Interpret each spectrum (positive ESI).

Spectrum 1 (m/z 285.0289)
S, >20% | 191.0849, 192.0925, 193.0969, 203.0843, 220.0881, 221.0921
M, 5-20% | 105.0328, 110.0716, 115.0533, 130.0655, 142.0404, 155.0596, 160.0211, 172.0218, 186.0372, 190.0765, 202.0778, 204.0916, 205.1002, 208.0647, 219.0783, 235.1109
Reads as calcium adduct ion (CaC10H14N2O3Cl+). Elutes at 5.4 min.

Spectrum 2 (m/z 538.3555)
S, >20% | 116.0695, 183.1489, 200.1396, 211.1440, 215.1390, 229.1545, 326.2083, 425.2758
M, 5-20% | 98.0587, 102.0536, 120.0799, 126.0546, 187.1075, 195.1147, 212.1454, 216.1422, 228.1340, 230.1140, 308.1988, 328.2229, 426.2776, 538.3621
Fragments with one fitting formula: 116.0695 C5H10NO2+, 102.0536 C4H8NO2+. Elutes at 5.4 min.

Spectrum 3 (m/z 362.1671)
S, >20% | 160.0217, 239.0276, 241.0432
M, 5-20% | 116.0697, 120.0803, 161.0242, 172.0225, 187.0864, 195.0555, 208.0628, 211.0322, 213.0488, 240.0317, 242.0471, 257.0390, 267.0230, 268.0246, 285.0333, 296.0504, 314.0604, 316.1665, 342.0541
Ion formula probably C18H24N3O5+. This scan alone may not settle the call. Some main peaks are unassigned, so the spectrum may be mixed. Elutes at 5.4 min.

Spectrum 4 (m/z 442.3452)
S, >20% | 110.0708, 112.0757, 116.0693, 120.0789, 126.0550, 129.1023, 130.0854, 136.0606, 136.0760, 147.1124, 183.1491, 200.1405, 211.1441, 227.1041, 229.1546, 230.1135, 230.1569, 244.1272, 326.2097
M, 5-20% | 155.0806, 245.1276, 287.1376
Fragments with one fitting formula: 116.0693 C5H10NO2+. Elutes at 5.4 min.

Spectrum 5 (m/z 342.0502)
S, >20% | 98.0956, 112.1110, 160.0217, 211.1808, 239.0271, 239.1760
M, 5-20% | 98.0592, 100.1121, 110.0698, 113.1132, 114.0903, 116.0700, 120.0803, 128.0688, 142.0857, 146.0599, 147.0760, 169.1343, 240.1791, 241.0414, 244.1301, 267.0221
Ion formula probably C16H12N3O4S+. This scan alone may not settle the call. Some main peaks are unassigned, so the spectrum may be mixed. Elutes at 5.4 min.

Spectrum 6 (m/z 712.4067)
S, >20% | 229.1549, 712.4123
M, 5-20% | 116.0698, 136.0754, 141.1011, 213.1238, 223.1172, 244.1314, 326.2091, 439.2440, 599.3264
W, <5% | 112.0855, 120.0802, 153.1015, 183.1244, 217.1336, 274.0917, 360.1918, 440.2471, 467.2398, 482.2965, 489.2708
Fragments with one fitting formula: 116.0698 C5H10NO2+. Elutes at 5.5 min.

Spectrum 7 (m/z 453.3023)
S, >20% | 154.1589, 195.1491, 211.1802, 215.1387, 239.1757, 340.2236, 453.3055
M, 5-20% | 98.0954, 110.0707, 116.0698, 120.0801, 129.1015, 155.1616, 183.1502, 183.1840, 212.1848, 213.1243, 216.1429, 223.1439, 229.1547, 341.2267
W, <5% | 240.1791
Ion C23H41N4O5+, likely [M+H]+ of C23H40N4O5; structure open. Elutes at 5.5 min.
Assigned peaks: 98.0954 C6H12N+ | 110.0707 C5H8N3+ | 116.0698 C5H10NO2+ | 129.1015 C6H13N2O+ | 154.1589 C10H20N+ | 183.1502 C10H19N2O+ | 183.1840 C11H23N2+ | 195.1491 C11H19N2O+ | 211.1802 C12H23N2O+ | 215.1387 C10H19N2O3+ | 223.1439 C12H19N2O2+ | 453.3055 C23H41N4O5+ (precursor)

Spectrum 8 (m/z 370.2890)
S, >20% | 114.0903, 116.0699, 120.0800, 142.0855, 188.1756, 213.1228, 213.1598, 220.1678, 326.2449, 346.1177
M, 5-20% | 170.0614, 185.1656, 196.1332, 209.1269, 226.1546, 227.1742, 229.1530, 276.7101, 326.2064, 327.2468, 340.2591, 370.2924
Ion formula probably C21H40NO4+. Elutes at 5.5 min.
Assigned peaks: 114.0903 C6H12NO+ | 116.0699 C5H10NO2+ | 142.0855 C7H12NO2+ | 196.1332 C11H18NO2+ | 370.2924 C21H40NO4+ (precursor)

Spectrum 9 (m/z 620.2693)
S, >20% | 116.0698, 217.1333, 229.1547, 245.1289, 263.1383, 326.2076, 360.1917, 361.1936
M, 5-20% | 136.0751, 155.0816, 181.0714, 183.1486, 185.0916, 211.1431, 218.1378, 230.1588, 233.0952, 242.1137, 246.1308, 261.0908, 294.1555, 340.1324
Ion C29H42N5O8S+, likely [M+H]+ of C29H41N5O8S; structure open. Likely class: Polypeptides. Elutes at 5.5 min.
Candidates for C29H41N5O8S [M+H]+, with the chance of each: 21% CSCCC(NC(=O)C(N)CCC(=O)O)C(=O)N1CCCC1C(=O)NC(Cc1ccccc1)C(=O)N1CCCC1C(=O)O (in silico) | 79% something else
Assigned peaks: 116.0698 C5H10NO2+ | 136.0751 C8H10NO+ | 155.0816 C7H11N2O2+ | 183.1486 C10H19N2O+ | 185.0916 C8H13N2O3+ | 211.1431 C11H19N2O2+

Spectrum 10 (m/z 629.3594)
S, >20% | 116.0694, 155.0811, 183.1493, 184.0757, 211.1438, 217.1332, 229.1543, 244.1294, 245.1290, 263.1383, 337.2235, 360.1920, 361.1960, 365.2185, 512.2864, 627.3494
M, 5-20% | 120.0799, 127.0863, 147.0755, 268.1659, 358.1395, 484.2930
Ion C32H49N6O7+, likely [M+H]+ of C32H48N6O7; structure open. Elutes at 5.5 min.
Assigned peaks: 116.0694 C5H10NO2+ | 127.0863 C6H11N2O+ | 147.0755 C5H11N2O3+ | 155.0811 C7H11N2O2+ | 183.1493 C10H19N2O+ | 184.0757 C12H10NO+ | 211.1438 C11H19N2O2+ | 217.1332 C13H17N2O+ | 229.1543 C11H21N2O3+ | 263.1383 C14H19N2O3+ | 358.1395 C18H20N3O5+ | 512.2864 C27H38N5O5+

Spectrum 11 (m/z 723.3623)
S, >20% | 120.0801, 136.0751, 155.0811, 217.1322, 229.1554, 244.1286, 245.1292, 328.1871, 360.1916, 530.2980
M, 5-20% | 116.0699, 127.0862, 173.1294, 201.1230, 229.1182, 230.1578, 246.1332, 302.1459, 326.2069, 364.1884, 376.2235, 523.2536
Ion C37H51N6O9+, likely [M+H]+ of C37H50N6O9; structure open. Elutes at 5.6 min.
Assigned peaks: 116.0699 C5H10NO2+ | 127.0862 C6H11N2O+ | 136.0751 C8H10NO+ | 155.0811 C7H11N2O2+ | 201.1230 C9H17N2O3+ | 217.1322 C13H17N2O+ | 244.1286 C10H18N3O4+

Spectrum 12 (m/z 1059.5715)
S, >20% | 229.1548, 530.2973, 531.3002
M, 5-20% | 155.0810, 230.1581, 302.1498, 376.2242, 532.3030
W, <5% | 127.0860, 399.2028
Composition C54H79N10O12+; not identified further. Some main peaks are unassigned, so the spectrum may be mixed. Elutes at 5.6 min.

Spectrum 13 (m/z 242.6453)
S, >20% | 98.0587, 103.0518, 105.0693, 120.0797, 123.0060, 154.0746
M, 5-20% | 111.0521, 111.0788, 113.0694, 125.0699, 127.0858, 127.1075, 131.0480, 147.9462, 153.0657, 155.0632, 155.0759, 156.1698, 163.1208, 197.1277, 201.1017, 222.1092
No confident match or formula. Elutes at 5.6 min.

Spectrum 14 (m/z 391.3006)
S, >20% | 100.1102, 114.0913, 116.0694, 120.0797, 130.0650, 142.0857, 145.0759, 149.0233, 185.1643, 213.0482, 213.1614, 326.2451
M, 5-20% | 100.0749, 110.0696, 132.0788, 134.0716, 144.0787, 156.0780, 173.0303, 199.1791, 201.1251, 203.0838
Fragments with one fitting formula: 116.0694 C5H10NO2+, 100.1102 C6H14N+. Elutes at 5.6 min.

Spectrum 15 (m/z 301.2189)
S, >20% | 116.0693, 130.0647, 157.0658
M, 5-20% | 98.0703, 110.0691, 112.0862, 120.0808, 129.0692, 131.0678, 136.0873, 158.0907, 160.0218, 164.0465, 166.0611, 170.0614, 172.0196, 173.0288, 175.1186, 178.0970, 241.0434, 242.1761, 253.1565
Ion C14H29N4O3+, likely [M+H]+ of C14H28N4O3; structure open. Elutes at 5.7 min.
Assigned peaks: 98.0703 C4H8N3+ | 110.0691 C5H8N3+ | 112.0862 C5H10N3+ | 116.0693 C5H10NO2+ | 129.0692 C10H9+ | 130.0647 C9H8N+ | 158.0907 C6H12N3O2+ | 175.1186 C6H15N4O2+ | 242.1761 C13H24NO3+ loss of CH5N3

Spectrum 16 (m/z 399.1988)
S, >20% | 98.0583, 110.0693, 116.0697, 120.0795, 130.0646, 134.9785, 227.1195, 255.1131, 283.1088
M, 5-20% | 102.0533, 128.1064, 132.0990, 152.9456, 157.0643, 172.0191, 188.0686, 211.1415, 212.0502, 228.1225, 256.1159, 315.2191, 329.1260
Fragments with one fitting formula: 116.0697 C5H10NO2+, 102.0533 C4H8NO2+. Elutes at 5.7 min.

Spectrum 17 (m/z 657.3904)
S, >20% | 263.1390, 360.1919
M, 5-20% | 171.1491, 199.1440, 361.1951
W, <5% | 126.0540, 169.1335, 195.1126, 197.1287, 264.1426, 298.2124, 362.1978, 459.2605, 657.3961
[M+H]+ of C34H52N6O7; probably CC(C)C(N)C(=O)NC(C(=O)NC(C(=O)N1CCCC1C(=O)N1CCCC1C(=O)NC(Cc1ccccc1)C(=O)O)C(C)C)C(C)C or a near isomer. Likely class: Polypeptides. Elutes at 5.7 min.
Candidates for C34H52N6O7 [M+H]+, with the chance of each: 72% CC(C)C(N)C(=O)NC(C(=O)NC(C(=O)N1CCCC1C(=O)N1CCCC1C(=O)NC(Cc1ccccc1)C(=O)O)C(C)C)C(C)C | 28% something else
Assigned peaks: 171.1491 C9H19N2O+ | 197.1287 C10H17N2O2+ | 199.1440 C10H19N2O2+ | 459.2605 C24H35N4O5+ | 657.3961 C34H53N6O7+ (precursor)

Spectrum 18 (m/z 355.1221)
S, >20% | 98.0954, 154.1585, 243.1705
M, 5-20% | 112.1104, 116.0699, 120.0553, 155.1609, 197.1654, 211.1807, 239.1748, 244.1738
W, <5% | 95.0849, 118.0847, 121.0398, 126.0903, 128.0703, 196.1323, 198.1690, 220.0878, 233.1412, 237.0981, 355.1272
Fragments with one fitting formula: 154.1585 C10H20N+, 116.0699 C5H10NO2+, 112.1104 C7H14N+, 98.0954 C6H12N+. Ranked ion formulas (unconfirmed): C16H24N2O3PS+ (score 0.10, explains 92%). Elutes at 5.7 min.

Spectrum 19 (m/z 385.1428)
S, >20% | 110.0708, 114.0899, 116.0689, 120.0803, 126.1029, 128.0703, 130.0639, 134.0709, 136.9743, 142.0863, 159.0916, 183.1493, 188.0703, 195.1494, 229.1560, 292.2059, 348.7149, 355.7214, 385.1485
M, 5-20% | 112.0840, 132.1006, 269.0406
Fragments with one fitting formula: 116.0689 C5H10NO2+. Elutes at 5.7 min.

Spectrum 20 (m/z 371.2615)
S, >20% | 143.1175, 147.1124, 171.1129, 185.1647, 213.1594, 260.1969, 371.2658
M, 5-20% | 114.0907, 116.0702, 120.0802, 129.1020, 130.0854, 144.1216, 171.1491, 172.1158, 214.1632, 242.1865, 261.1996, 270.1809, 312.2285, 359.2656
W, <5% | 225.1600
Fragments with one fitting formula: 116.0702 C5H10NO2+. Ranked ion formulas (unconfirmed): C18H35N4O4+ (score 0.19, explains 88%). Elutes at 5.8 min.

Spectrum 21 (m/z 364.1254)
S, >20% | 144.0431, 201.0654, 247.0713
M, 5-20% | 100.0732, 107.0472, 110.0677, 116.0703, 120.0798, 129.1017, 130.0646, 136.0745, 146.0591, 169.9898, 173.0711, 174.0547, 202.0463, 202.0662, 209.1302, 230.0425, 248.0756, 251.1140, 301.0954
Ion formula probably C20H18N3O4+. Elutes at 5.8 min.
Candidates for C20H17N3O4 [M+H]+, with the chance of each: 31% CC(=O)c1ccc(NC(=O)C23CCC(=O)N2c2ccccc2C(=O)N3)cc1 | 16% CC(=O)c1cccc(NC(=O)C23CCC(=O)N2c2ccccc2C(=O)N3)c1 | 53% something else
Assigned peaks: 100.0732 C5H10NO+ | 116.0703 C5H10NO2+ | 130.0646 C9H8N+ | 136.0745 C8H10NO+ | 144.0431 C9H6NO+ | 146.0591 C9H8NO+ | 173.0711 C10H9N2O+ | 174.0547 C10H8NO2+ | 201.0654 C11H9N2O2+ | 202.0463 C11H8NO3+ | 230.0425 C12H8NO4+ | 251.1140 C16H15N2O+ | 301.0954 C19H13N2O2+ loss of CH5NO2

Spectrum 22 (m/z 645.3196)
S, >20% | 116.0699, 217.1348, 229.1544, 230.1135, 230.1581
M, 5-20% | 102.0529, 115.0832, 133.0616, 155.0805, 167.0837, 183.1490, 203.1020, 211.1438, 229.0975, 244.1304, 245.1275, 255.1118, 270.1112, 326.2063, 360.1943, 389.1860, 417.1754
Fragments with one fitting formula: 116.0699 C5H10NO2+, 102.0529 C4H8NO2+. Elutes at 5.8 min.

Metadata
Species: Photorhabdus or Xenorhabdus
Mass spectrometer: impact
Preparation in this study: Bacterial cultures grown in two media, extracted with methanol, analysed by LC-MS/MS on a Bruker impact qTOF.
Material: bacterial culture extract
Method: Bruker impact qTOF LC-MS/MS
Extract: methanol
Study: PhotoXeno Thai screen
